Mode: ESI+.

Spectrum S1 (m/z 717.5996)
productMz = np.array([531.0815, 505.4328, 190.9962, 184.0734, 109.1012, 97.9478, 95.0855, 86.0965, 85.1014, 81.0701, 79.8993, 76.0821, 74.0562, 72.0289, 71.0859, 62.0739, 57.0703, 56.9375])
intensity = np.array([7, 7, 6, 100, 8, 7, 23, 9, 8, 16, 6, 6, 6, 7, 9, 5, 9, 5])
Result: Low-mass fragments fit 109.1012 C8H13+, 95.0855 C7H11+, 86.0965 C5H12N+, 85.1014 C6H13+, 81.0701 C6H9+, 71.0859 C5H11+, 57.0703 C4H9+. No formula scored well. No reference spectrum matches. RT = 6.9 min

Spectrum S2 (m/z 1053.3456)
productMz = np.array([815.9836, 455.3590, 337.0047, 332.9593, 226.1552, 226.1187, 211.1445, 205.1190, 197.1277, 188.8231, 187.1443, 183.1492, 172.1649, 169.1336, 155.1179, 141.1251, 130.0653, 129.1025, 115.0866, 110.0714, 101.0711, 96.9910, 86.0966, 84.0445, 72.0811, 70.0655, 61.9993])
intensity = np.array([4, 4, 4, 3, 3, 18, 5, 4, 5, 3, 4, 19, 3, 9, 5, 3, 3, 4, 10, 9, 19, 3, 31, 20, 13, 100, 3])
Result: Low-mass fragments fit 169.1336 C9H17N2O+, 115.0866 C5H11N2O+, 110.0714 C5H8N3+, 101.0711 C4H9N2O+, 86.0966 C5H12N+, 84.0445 C4H6NO+, 72.0811 C4H10N+, 70.0655 C4H8N+. No formula scored well. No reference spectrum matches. RT = 4.2 min

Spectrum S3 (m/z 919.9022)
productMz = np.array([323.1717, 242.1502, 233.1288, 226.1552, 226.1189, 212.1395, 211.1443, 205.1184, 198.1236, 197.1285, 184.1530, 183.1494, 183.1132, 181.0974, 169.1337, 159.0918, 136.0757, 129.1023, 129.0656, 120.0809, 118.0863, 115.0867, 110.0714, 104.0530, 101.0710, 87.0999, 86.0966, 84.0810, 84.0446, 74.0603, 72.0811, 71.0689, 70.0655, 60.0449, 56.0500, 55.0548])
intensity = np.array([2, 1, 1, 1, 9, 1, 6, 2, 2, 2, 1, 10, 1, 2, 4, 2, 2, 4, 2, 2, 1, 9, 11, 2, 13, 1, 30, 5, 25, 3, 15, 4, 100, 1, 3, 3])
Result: Low-mass fragments fit 115.0867 C5H11N2O+, 110.0714 C5H8N3+, 101.0710 C4H9N2O+, 86.0966 C5H12N+, 84.0810 C5H10N+, 84.0446 C4H6NO+, 72.0811 C4H10N+, 70.0655 C4H8N+. No formula scored well. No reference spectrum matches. RT = 4.0 min

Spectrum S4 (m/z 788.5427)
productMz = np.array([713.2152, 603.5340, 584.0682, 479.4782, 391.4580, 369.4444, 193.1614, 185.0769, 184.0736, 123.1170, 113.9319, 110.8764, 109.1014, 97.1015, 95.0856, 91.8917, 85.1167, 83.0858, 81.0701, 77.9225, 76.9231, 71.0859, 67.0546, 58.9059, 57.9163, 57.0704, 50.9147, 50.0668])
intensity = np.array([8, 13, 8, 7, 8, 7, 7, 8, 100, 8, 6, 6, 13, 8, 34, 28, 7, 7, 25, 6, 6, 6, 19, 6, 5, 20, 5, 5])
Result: A weak lead: PS 36:2, C42H78NO10P, [M+H]+. (p = 0.58). RT = 4.4 min.
Peaks: 57.0704: C4H9+ | 67.0546: C5H7+ | 71.0859: C5H11+ | 81.0701: C6H9+ | 83.0858: C6H11+ | 95.0856: C7H11+ | 97.1015: C7H13+ | 109.1014: C8H13+ | 123.1170: C9H15+ | 184.0736: C5H15NO4P+ | 603.5340: C39H71O4+

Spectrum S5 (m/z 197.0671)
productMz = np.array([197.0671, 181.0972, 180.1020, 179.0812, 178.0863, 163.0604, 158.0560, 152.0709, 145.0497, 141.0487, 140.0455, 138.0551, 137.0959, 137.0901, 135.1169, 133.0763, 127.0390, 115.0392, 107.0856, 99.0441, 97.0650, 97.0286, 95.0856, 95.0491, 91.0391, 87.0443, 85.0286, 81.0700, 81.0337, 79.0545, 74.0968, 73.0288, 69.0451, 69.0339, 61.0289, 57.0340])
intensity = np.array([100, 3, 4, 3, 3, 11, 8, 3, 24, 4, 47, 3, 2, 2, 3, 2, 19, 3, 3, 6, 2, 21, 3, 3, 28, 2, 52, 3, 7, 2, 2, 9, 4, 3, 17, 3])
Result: Ranked ion formulas (unconfirmed): C7H9N4O3+ (76% of fragment height). The first would be C7H8N4O3 as [M+H]+. Under C7H9N4O3+: fragment formulas: 158.0560 C5H8N3O3+, 140.0455 C5H6N3O2+, 115.0392 C5H7O3+, 99.0441 C5H7O2+, 97.0286 C5H5O2+, 91.0391 C3H7O3+, 87.0443 C4H7O2+, 85.0286 C4H5O2+, 81.0337 C5H5O+, 73.0288 C3H5O2+, 69.0451 C3H5N2+, 69.0339 C4H5O+, 61.0289 C2H5O2+, 57.0340 C3H5O+. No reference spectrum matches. RT = 0.7 min

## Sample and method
Organism: Homo sapiens
Mass spectrometer: Q Exactive
Study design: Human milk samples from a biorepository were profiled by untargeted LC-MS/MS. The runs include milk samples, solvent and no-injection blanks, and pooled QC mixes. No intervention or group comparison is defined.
Sample metadata: material: human milk
Keywords: Human milk, Breastmilk
Repository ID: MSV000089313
